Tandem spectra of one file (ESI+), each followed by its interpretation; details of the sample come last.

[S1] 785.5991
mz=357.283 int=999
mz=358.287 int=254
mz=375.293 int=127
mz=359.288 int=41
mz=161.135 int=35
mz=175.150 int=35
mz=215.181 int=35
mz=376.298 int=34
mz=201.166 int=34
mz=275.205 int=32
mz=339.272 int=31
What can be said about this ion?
Ion formula C48H81O8+; adduct and structure open. A better scan would help confirm this. Some main peaks are unassigned, so the spectrum may be mixed. tR 310 s.

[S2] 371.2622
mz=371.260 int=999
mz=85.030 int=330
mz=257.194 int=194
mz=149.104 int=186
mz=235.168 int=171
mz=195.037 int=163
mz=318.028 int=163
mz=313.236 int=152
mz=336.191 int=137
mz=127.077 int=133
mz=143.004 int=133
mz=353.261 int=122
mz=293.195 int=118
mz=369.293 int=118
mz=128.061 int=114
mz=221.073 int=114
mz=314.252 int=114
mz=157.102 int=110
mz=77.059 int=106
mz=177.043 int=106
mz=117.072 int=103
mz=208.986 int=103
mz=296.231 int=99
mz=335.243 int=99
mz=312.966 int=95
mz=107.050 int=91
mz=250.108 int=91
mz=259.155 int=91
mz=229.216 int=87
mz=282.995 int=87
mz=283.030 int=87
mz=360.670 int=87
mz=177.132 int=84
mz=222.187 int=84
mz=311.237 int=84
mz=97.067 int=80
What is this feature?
Losses from the precursor: 2 H2O to 335.243, C2H5NO2 to 296.231. Fragments with one fitting formula: 157.102 C12H13+, 107.050 C7H7O+, 85.030 C4H5O2+, 77.059 C3H9O2+. No formula scored well. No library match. tR 343 s.

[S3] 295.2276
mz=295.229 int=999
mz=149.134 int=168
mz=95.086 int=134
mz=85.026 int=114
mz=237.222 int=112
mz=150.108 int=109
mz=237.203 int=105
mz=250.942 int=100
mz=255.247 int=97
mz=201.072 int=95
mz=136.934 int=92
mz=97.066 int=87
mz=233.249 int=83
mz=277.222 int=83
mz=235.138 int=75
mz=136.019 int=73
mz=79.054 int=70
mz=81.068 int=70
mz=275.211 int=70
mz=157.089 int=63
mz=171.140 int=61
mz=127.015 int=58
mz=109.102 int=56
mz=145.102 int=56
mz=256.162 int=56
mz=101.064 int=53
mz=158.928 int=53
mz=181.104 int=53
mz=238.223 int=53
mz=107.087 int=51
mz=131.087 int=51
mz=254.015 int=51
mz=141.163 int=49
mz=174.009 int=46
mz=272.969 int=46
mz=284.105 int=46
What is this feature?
Best ion formula, uncertain: C18H31O3+. tR 339 s.

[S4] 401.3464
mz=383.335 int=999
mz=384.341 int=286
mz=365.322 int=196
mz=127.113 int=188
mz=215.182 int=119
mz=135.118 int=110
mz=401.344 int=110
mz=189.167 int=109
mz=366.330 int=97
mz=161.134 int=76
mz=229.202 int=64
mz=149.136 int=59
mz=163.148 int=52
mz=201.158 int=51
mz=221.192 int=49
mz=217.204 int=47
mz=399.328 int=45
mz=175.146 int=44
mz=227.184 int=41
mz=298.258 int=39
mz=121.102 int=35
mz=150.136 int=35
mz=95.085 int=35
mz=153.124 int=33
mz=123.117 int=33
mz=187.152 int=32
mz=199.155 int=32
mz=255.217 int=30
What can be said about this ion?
Losses from the precursor: H2O to 383.335. Fragments with one fitting formula: 161.134 C12H17+. No formula scored well. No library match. tR 317 s.

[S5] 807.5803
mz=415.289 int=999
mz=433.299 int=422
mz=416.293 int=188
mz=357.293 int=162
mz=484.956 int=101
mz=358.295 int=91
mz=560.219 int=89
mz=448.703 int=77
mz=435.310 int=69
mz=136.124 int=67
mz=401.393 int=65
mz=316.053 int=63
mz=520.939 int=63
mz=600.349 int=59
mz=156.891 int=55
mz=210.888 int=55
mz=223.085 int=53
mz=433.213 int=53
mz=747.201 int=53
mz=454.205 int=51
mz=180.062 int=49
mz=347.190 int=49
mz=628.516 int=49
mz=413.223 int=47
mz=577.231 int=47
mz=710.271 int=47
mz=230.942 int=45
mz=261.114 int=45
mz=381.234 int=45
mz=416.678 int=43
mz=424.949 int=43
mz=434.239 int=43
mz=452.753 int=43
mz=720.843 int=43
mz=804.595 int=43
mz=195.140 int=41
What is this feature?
Ion formula C48H80NaO8+; adduct and structure open. A better scan would help confirm this. Some main peaks are unassigned, so the spectrum may be mixed. tR 313 s.

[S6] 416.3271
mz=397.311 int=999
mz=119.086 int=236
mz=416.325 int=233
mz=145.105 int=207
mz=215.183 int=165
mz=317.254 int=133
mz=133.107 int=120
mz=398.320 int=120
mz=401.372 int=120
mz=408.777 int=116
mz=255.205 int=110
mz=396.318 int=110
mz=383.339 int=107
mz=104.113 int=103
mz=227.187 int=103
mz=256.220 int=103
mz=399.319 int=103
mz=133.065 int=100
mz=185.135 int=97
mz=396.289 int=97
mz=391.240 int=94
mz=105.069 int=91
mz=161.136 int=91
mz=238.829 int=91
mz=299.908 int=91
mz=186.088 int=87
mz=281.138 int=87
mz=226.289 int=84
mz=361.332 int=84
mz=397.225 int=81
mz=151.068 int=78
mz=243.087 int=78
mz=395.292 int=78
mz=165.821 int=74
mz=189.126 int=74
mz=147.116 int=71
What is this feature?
Fragments with one fitting formula: 119.086 C9H11+. Ranked ion formulas (unconfirmed): C25H42N3O2+ (score 0.33, explains 36%). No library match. tR 320 s.

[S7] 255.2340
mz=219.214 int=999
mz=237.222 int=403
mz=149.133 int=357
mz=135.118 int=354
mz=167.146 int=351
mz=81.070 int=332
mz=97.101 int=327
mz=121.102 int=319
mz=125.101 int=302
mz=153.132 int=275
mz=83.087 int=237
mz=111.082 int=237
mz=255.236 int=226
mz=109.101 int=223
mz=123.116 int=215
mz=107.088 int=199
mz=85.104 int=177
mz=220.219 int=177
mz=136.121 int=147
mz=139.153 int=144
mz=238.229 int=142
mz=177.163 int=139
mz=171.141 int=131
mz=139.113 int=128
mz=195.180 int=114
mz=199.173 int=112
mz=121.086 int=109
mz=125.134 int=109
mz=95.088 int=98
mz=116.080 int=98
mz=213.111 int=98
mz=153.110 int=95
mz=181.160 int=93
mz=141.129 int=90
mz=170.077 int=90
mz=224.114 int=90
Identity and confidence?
Ion formula C16H31O2+; adduct and structure open. A better scan would help confirm this. tR 341 s.

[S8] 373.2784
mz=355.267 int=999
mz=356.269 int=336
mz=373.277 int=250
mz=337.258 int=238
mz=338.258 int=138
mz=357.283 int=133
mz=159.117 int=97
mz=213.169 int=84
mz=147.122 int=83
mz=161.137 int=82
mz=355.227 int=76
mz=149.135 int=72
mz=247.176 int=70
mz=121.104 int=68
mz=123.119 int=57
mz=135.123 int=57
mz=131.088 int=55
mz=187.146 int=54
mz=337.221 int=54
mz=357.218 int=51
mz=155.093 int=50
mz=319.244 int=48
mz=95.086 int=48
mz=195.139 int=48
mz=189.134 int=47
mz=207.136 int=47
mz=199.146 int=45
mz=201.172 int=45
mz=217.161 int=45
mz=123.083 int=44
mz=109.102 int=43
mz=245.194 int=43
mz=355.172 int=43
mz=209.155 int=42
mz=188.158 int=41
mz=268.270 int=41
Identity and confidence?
Losses from the precursor: H2O to 355.267, 2 H2O to 337.258. Fragments with one fitting formula: 159.117 C12H15+. No formula scored well. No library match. tR 318 s.

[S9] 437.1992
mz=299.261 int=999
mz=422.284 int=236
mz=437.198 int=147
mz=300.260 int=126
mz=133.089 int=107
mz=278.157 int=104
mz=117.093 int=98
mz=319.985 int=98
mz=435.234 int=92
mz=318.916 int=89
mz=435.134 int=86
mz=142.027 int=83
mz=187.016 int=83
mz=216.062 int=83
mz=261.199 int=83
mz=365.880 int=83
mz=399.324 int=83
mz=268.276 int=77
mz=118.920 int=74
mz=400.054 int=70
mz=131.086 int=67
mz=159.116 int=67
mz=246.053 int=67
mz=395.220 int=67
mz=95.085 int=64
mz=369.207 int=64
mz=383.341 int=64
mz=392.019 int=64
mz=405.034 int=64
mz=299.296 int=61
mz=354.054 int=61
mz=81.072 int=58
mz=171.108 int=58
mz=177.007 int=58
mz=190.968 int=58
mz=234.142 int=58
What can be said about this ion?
Fragments with one fitting formula: 159.116 C12H15+, 131.086 C10H11+, 95.085 C7H11+. No formula scored well. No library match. tR 333 s.

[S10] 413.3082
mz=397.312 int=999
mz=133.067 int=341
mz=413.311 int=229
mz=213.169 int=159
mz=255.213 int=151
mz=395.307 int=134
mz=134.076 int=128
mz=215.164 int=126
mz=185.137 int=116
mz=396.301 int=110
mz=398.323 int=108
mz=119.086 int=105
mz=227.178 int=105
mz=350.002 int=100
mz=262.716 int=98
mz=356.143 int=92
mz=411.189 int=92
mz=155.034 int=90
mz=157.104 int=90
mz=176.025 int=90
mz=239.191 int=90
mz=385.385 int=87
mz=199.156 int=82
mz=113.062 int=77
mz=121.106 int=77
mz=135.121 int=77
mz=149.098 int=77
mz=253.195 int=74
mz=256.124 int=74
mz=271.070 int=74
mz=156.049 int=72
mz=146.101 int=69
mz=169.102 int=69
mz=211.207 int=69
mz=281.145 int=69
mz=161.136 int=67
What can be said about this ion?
Best ion formula, uncertain: C27H41O3+. A better scan would help confirm this. tR 322 s.

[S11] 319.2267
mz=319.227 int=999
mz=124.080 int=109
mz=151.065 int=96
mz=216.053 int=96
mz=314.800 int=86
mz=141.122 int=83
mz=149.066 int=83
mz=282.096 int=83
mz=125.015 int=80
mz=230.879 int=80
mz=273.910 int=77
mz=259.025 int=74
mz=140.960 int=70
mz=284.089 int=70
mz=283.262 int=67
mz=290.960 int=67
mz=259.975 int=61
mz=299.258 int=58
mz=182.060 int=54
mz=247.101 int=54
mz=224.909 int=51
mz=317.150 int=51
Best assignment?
Best ion formula, uncertain: C20H31O3+. A better scan would help confirm this. tR 338 s.

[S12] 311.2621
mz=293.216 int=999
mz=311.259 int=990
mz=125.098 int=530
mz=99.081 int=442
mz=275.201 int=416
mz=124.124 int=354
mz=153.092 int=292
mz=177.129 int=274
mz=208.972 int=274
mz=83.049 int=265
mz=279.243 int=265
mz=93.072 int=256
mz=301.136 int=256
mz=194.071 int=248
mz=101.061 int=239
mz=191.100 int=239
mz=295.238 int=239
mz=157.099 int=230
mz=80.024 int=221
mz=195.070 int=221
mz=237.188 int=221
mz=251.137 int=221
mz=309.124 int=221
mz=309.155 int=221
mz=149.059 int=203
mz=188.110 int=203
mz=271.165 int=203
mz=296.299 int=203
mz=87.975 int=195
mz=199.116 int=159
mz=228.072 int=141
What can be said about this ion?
Fragments with one fitting formula: 101.061 C5H9O2+, 80.024 C3H2N3+. No formula scored well. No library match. tR 331 s.

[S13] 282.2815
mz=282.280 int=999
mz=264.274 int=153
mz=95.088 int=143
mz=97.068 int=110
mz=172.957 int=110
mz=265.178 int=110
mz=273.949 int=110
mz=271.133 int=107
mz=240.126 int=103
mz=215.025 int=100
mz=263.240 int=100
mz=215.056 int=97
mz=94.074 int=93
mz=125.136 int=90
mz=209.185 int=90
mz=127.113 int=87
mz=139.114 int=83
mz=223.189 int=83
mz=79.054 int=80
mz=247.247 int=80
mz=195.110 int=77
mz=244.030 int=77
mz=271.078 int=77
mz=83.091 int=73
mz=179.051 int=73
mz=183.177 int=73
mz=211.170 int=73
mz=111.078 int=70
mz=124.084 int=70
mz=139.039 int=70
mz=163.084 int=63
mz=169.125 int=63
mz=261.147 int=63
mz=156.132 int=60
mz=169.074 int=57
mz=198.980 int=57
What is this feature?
Best ion formula, uncertain: C18H36NO+. A better scan would help confirm this. tR 328 s.

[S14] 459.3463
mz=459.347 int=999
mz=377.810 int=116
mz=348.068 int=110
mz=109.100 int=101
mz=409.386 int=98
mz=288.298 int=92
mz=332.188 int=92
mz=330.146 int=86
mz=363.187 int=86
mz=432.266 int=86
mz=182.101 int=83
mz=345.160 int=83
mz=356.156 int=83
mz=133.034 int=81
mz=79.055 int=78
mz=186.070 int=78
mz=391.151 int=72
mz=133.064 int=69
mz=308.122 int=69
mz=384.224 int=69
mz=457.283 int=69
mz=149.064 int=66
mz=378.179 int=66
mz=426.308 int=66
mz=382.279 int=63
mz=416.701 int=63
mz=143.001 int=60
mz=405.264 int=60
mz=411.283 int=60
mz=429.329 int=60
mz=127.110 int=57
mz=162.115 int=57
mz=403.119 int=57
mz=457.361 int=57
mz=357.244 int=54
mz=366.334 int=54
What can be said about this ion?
Best ion formula, uncertain: C29H47O4+. A better scan would help confirm this. tR 317 s.

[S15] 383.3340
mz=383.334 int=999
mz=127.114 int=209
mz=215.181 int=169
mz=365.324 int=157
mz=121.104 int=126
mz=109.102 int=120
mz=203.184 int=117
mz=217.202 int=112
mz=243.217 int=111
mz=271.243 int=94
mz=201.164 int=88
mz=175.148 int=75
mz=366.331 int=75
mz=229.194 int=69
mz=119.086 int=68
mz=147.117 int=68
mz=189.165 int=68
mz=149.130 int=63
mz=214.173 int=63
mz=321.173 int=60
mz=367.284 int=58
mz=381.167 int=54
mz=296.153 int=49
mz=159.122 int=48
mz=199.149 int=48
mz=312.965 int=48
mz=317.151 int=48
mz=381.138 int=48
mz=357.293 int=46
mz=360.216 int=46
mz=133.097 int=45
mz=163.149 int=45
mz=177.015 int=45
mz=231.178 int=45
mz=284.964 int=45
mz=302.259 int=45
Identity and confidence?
Best ion formula, uncertain: C27H43O+. tR 316 s.

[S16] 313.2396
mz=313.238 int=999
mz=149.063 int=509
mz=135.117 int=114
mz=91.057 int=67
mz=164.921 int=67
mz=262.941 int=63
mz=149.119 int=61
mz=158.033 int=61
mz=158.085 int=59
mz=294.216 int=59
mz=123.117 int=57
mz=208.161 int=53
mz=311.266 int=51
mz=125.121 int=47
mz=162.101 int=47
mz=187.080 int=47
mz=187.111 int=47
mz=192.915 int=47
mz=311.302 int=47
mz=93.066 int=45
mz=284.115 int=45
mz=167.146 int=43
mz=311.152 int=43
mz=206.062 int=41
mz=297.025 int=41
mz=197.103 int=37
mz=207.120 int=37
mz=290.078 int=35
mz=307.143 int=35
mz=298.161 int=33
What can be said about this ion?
Best ion formula, uncertain: C18H33O4+. A better scan would help confirm this. tR 330 s.

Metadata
Organism or sample type: Homo sapiens
Mass spectrometer: impact
Material: feces
Time: day 24
Extract: ethanol-water (9:1)
Clinical group: healthy
Method: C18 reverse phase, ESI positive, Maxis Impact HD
Project: Malawi Legume Study
Accession: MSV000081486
